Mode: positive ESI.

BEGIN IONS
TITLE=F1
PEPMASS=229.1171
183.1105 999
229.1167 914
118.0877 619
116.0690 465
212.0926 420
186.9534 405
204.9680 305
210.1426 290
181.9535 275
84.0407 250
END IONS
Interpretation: Tentative composition C10H17N2O4+. Eluted at 50 s.

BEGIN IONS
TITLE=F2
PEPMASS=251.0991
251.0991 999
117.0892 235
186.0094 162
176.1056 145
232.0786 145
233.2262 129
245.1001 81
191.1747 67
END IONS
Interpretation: Tentative composition C10H16N2NaO4+. Another ion of the same compound would help confirm this. Eluted at 58 s.

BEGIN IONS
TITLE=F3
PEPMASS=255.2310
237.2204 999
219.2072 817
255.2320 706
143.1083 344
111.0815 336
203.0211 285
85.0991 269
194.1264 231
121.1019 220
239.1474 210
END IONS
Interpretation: Likely formula C16H30O2 ([M+H]+, ion C16H31O2+). Eluted at 56 s.

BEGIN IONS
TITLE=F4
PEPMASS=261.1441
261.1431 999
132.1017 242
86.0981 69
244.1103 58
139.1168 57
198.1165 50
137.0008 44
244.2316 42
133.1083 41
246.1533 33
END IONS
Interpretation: Likely formula C11H20N2O5 ([M+H]+, ion C11H21N2O5+). Eluted at 83 s.

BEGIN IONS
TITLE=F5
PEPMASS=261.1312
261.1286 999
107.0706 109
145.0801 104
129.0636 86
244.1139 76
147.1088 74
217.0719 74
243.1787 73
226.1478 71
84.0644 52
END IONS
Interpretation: Composition C10H22NaO6+; not identified further. Another ion of the same compound would help confirm this. Eluted at 107 s.

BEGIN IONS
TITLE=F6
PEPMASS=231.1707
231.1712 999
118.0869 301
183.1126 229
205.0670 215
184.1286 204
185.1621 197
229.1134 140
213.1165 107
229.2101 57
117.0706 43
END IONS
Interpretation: Composition C11H23N2O3+; not identified further. A better scan would help confirm this. Eluted at 80 s.

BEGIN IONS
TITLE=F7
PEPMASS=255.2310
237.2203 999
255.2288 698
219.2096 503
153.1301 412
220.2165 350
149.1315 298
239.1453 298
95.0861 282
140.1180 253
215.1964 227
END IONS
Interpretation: Mass differences fit H2O to 237.2203, 2 H2O to 219.2096. Fragments with one fitting formula: 95.0861 C7H11+. Eluted at 53 s.

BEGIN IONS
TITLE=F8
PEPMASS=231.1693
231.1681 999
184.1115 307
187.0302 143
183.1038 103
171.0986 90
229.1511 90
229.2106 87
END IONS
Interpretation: Composition C11H23N2O3+; not identified further. A better scan would help confirm this. Eluted at 63 s.

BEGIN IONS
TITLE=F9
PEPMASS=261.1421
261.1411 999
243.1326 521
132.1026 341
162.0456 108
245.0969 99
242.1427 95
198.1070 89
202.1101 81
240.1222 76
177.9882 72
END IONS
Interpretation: Candidate ion formulas, none certain: C11H21N2O5+ (score 0.68, explains 34%). The first would be C11H20N2O5 as [M+H]+. Assuming C11H21N2O5+: fragments: 243.1326 C11H19N2O4+, 132.1026 C6H14NO2+. Mass differences fit H2O to 243.1326. Eluted at 51 s.

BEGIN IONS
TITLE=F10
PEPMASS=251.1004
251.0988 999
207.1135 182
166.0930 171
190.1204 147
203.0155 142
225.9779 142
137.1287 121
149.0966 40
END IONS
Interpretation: Tentative composition C10H16N2NaO4+. Another ion of the same compound would help confirm this. Eluted at 62 s.

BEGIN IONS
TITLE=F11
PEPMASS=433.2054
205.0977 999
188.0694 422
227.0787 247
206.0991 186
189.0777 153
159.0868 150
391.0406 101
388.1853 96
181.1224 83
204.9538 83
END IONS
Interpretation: Likely formula C21H28N4O6 ([M+H]+, ion C21H29N4O6+). A better scan would help confirm this. (p = 0.86). Eluted at 81 s.
Peak formulas, by exact mass: 159.0868 C5H11N4O2+; 181.1224 C11H17O2+; 188.0694 C11H10NO2+; 189.0777 C9H9N4O+; 205.0977 C11H13N2O2+; 388.1853 C20H26N3O5+ loss of CH3NO

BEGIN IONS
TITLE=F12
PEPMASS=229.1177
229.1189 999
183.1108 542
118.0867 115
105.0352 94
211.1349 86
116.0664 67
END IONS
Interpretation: Composition C10H17N2O4+; not identified further. A better scan would help confirm this. Eluted at 83 s.

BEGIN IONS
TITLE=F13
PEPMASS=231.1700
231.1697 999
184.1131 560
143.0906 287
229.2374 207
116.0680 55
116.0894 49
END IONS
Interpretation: Composition C11H23N2O3+; not identified further. A better scan would help confirm this. Eluted at 70 s.

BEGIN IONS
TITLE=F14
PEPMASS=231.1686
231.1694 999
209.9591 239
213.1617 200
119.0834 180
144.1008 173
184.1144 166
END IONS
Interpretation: Tentative composition C11H23N2O3+. A better scan would help confirm this. Eluted at 61 s.

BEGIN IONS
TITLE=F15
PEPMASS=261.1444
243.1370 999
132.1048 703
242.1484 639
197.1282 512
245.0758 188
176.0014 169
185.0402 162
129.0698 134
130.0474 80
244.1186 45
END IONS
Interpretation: Mass differences fit CH2O2 + H2O to 197.1282. Eluted at 48 s.

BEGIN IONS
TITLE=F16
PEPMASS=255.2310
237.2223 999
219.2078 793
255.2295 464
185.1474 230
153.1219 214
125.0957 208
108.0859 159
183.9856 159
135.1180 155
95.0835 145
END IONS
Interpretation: Likely formula C16H30O2 ([M+H]+, ion C16H31O2+). Eluted at 52 s.

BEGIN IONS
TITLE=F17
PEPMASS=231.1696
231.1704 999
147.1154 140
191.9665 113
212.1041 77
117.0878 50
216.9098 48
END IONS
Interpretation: Composition C11H23N2O3+; not identified further. A better scan would help confirm this. Eluted at 77 s.

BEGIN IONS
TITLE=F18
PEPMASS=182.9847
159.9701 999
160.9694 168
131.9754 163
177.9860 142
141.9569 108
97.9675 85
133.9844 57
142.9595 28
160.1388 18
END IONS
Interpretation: Likely inorganic or metal-containing ion. (p = 0.80). Eluted at 47 s.

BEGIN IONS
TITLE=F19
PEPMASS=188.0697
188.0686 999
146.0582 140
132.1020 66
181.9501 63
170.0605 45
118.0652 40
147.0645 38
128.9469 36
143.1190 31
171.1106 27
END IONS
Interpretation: Composition C11H10NO2+; not identified further. Eluted at 46 s.

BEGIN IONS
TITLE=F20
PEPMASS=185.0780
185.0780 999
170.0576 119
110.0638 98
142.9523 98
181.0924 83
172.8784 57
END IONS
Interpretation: Composition C7H14NaO4+; not identified further. Another ion of the same compound would help confirm this. Eluted at 90 s.

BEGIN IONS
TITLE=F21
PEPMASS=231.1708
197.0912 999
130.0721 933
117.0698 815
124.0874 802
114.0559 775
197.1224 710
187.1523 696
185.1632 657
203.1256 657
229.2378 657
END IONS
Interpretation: Fragments with one fitting formula: 114.0559 C5H8NO2+. Eluted at 108 s.

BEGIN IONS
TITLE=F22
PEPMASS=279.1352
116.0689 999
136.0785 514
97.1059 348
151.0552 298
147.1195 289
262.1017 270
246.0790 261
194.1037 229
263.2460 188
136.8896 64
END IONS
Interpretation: Tentative composition C14H19N2O4+. A better scan would help confirm this. Eluted at 75 s.

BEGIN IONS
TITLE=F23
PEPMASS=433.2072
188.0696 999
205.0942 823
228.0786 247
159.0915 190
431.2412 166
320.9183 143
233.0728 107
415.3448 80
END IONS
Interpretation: Tentative composition C21H29N4O6+. (p = 0.63). Eluted at 77 s.
Peak formulas, by exact mass: 159.0915 C10H11N2+; 188.0696 C11H10NO2+; 228.0786 C17H10N+
Possible structures for C21H28N4O6 [M+H]+ (probability): CC(C)C(N)C(=O)NC(CCC(=O)O)C(=O)NC(Cc1c[nH]c2ccccc12)C(=O)O (0.04); CCC(C)C(NC(=O)C(N)CC(=O)O)C(=O)NC(Cc1c[nH]c2ccccc12)C(=O)O (0.04); CC(C)C(NC(=O)C(N)CCC(=O)O)C(=O)NC(Cc1c[nH]c2ccccc12)C(=O)O (0.04); CCCC(NC(=O)C(N)CCC(=O)O)C(=O)NC(Cc1c[nH]c2ccccc12)C(=O)O (in silico) (0.03); not listed (0.85)

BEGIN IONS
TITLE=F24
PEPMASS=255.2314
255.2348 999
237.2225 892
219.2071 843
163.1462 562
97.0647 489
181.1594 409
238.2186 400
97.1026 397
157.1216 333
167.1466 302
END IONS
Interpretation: Not annotated. Eluted at 72 s.

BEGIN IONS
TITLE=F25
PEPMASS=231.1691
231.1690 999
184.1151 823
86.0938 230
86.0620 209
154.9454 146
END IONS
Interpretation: Composition C11H23N2O3+; not identified further. A better scan would help confirm this. Eluted at 76 s.

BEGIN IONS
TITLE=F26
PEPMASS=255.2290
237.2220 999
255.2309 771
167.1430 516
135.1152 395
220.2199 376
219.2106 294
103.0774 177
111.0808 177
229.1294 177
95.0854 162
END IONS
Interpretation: Likely formula C16H30O2 ([M+H]+, ion C16H31O2+). Likely class: Lactones. A better scan would help confirm this. (p = 0.84). Eluted at 89 s.
Peak formulas, by exact mass: 95.0854 C7H11+; 111.0808 C7H11O+; 167.1430 C11H19O+ loss of C5H12O; 219.2106 C16H27+ loss of 2 H2O; 237.2220 C16H29O+ loss of H2O; 255.2309 C16H31O2+ (precursor)

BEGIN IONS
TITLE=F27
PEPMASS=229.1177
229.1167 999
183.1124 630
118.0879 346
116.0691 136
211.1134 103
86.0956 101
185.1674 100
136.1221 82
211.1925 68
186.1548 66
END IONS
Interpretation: Likely formula C10H16N2O4 ([M+H]+, ion C10H17N2O4+). Likely class: Carboxylic acids and derivatives. A better scan would help confirm this. (p = 0.85). Eluted at 85 s.
Peak formulas, by exact mass: 86.0956 C5H12N+; 116.0691 C5H10NO2+; 183.1124 C9H15N2O2+ loss of CH2O2; 229.1167 C10H17N2O4+ (precursor)

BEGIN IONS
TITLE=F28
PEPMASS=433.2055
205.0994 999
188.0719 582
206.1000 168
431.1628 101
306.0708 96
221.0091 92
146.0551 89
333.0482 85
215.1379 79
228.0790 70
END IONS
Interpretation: Likely formula C21H28N4O6 ([M+H]+, ion C21H29N4O6+). A better scan would help confirm this. (p = 0.75). Eluted at 79 s.
Peak formulas, by exact mass: 146.0551 C4H8N3O3+; 205.0994 C16H13+; 215.1379 C10H19N2O3+; 228.0790 C17H10N+; 306.0708 C13H12N3O6+

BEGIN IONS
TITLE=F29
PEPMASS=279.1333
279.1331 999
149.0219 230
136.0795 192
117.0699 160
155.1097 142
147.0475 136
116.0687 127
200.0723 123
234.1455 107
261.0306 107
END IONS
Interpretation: Tentative composition C14H19N2O4+. A better scan would help confirm this. Eluted at 73 s.

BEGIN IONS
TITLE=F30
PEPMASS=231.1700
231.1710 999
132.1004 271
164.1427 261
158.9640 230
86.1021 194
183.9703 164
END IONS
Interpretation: Tentative composition C11H23N2O3+. A better scan would help confirm this. Eluted at 55 s.

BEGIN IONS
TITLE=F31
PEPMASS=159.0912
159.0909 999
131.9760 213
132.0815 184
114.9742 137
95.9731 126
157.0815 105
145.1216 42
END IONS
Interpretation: Tentative composition C10H11N2+. A better scan would help confirm this. Eluted at 85 s.

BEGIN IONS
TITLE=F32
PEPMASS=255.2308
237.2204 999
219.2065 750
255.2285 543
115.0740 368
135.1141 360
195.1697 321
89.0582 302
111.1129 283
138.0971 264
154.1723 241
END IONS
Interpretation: Mass differences fit H2O to 237.2204. Eluted at 86 s.

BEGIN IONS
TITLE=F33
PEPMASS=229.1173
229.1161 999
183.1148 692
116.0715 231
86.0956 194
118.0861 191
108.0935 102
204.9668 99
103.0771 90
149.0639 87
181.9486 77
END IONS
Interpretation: Composition C10H17N2O4+; not identified further. A better scan would help confirm this. Eluted at 86 s.

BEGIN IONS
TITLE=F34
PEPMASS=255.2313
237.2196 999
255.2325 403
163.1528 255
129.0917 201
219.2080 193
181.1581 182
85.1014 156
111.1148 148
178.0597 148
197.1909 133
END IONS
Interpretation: Likely formula C16H30O2 ([M+H]+, ion C16H31O2+). Eluted at 70 s.

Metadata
Species: Homo sapiens
Instrument: maXis
Preparation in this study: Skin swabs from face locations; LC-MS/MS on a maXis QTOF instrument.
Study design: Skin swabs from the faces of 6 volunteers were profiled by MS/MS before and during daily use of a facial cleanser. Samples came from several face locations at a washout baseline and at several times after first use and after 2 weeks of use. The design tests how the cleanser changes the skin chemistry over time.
Run details: treatment: Colgate facial cleanser; time: day 14, 4 hours after use; material: facial skin swab
Title: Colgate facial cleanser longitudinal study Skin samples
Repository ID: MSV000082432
